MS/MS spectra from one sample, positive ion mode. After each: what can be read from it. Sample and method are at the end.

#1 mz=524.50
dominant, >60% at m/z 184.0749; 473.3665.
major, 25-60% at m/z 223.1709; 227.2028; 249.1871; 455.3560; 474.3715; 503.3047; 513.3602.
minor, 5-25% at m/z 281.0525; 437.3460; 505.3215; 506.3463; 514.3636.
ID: Reads as siloxane background ion. A better scan would help confirm this. tR 1162 s.

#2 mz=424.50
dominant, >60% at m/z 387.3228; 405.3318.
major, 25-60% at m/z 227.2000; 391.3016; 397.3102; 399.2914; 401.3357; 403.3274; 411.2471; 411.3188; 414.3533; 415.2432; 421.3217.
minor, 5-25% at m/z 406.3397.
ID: Reads as siloxane background ion. A better scan would help confirm this. tR 1162 s.

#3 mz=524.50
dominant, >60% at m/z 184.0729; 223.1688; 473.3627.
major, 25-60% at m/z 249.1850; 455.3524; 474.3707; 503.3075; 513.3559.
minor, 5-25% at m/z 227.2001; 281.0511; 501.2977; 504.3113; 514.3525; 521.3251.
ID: Reads as siloxane background ion. A better scan would help confirm this. tR 1162 s.

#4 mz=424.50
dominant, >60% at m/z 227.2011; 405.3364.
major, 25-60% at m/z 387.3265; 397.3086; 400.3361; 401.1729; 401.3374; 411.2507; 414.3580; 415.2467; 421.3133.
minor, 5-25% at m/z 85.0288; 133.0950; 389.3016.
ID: Reads as siloxane background ion. A better scan would help confirm this. tR 1163 s.

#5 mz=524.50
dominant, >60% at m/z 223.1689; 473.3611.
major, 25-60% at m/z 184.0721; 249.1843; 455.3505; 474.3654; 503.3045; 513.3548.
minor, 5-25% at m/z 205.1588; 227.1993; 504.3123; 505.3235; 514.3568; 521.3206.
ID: Reads as siloxane background ion. A better scan would help confirm this. tR 1163 s.

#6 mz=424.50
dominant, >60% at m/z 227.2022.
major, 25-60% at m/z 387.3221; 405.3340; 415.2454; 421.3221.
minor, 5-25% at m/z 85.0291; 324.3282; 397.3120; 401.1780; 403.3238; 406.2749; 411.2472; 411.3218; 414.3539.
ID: Reads as siloxane background ion. A better scan would help confirm this. tR 1164 s.

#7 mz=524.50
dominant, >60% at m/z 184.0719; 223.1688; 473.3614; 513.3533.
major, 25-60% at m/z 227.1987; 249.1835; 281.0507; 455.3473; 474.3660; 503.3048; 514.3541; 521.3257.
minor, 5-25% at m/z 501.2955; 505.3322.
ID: Reads as siloxane background ion. A better scan would help confirm this. tR 1164 s.

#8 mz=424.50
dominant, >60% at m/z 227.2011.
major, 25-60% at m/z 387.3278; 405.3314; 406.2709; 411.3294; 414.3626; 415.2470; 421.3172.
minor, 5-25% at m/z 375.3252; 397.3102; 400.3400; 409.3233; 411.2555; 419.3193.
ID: Reads as siloxane background ion. A better scan would help confirm this. tR 1164 s.

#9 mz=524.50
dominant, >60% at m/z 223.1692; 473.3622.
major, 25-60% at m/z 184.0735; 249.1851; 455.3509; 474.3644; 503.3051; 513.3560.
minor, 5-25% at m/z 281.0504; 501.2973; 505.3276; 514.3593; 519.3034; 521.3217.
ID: Reads as siloxane background ion. A better scan would help confirm this. tR 1164 s.

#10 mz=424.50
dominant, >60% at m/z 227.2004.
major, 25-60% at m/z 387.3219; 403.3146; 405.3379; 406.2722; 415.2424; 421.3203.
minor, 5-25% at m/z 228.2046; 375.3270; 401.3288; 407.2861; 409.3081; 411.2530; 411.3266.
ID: Reads as siloxane background ion. A better scan would help confirm this. tR 1165 s.

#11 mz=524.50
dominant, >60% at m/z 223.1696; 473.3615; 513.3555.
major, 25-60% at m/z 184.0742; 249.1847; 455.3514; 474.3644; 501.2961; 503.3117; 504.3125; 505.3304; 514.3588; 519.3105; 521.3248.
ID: Reads as siloxane background ion. A better scan would help confirm this. tR 1165 s.

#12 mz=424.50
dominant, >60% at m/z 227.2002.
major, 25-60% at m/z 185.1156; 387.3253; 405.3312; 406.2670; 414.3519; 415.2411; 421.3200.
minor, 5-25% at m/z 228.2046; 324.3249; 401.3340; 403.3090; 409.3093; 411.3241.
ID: Reads as siloxane background ion. A better scan would help confirm this. tR 1166 s.

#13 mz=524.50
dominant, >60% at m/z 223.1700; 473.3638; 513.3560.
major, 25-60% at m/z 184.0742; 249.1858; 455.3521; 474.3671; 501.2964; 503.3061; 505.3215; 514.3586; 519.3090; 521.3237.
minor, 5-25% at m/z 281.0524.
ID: Reads as siloxane background ion. A better scan would help confirm this. tR 1166 s.

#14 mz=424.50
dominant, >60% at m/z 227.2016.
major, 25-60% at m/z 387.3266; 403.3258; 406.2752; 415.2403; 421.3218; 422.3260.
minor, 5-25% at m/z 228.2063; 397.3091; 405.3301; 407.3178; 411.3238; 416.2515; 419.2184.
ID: Reads as siloxane background ion. A better scan would help confirm this. tR 1166 s.

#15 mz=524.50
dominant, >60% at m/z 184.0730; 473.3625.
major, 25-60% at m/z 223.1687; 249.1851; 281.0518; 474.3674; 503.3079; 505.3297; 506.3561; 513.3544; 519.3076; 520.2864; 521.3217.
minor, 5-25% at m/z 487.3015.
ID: Reads as siloxane background ion. A better scan would help confirm this. tR 1166 s.

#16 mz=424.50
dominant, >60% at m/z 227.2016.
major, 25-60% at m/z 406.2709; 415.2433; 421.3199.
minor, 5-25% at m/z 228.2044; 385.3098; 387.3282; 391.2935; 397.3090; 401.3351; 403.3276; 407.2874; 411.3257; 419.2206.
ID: Reads as siloxane background ion. A better scan would help confirm this. tR 1167 s.

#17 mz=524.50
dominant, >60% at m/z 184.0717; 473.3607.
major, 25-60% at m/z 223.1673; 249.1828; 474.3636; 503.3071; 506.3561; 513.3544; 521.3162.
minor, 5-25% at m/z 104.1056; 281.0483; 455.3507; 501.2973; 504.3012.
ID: Reads as siloxane background ion. A better scan would help confirm this. tR 1167 s.

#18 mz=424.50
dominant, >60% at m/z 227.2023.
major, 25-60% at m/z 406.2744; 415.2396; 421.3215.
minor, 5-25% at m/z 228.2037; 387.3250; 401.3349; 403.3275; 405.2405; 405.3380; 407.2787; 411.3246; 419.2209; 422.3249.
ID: Reads as siloxane background ion. A better scan would help confirm this. tR 1168 s.

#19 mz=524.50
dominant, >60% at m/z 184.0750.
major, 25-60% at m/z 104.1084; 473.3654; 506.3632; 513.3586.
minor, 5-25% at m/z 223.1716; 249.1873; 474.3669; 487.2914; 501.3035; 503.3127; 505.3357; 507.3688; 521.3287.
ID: Reads as siloxane background ion. A better scan would help confirm this. tR 1168 s.

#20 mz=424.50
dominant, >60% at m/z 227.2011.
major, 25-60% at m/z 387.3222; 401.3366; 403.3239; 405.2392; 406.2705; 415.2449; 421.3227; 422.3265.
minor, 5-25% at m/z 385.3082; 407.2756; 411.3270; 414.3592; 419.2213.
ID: Reads as siloxane background ion. A better scan would help confirm this. tR 1168 s.

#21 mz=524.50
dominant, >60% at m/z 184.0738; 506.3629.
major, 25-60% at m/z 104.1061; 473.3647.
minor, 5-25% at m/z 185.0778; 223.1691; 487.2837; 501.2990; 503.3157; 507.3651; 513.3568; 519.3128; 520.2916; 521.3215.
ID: Reads as siloxane background ion. A better scan would help confirm this. tR 1168 s.

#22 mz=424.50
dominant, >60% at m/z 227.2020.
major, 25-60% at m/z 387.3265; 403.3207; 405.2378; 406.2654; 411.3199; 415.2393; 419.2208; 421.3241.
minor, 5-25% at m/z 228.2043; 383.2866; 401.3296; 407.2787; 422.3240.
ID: Reads as siloxane background ion. A better scan would help confirm this. tR 1169 s.

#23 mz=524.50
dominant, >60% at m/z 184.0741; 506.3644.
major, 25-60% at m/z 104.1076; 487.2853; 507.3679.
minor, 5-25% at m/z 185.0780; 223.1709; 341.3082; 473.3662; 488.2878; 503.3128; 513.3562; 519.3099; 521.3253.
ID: Reads as siloxane background ion. A better scan would help confirm this. tR 1169 s.

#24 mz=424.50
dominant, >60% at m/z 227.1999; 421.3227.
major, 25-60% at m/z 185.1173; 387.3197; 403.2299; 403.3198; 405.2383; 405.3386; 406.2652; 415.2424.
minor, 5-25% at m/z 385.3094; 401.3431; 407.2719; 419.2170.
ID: Reads as siloxane background ion. A better scan would help confirm this. tR 1170 s.

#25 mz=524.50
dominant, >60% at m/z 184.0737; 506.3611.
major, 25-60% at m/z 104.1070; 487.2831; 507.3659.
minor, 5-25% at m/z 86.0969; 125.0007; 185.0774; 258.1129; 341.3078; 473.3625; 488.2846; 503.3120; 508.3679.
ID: Reads as siloxane background ion. A better scan would help confirm this. tR 1170 s.

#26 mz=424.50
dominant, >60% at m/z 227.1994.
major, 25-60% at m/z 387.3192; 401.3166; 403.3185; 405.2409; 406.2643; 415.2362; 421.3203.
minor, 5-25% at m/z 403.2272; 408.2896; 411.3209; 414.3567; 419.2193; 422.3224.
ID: Reads as siloxane background ion. A better scan would help confirm this. tR 1171 s.

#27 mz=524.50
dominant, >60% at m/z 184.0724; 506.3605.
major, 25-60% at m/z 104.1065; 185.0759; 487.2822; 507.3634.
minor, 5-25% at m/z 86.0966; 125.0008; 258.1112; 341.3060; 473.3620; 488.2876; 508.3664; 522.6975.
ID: Reads as siloxane background ion. A better scan would help confirm this. tR 1171 s.

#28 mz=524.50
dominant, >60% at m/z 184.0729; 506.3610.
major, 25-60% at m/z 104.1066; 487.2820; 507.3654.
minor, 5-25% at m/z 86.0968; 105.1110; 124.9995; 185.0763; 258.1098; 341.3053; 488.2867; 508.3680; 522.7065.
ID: Reads as siloxane background ion. A better scan would help confirm this. tR 1171 s.

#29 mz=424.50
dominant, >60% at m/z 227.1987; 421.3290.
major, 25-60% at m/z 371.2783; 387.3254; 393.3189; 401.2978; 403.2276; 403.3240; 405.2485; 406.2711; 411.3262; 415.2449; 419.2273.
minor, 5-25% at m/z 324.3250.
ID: Reads as siloxane background ion. A better scan would help confirm this. tR 1172 s.

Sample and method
Organism: Homo sapiens
MS platform: TripleTOF 5600+
Method: SWATH positive mode
Clinical group: NASH without carcinoma
Material: serum
Study: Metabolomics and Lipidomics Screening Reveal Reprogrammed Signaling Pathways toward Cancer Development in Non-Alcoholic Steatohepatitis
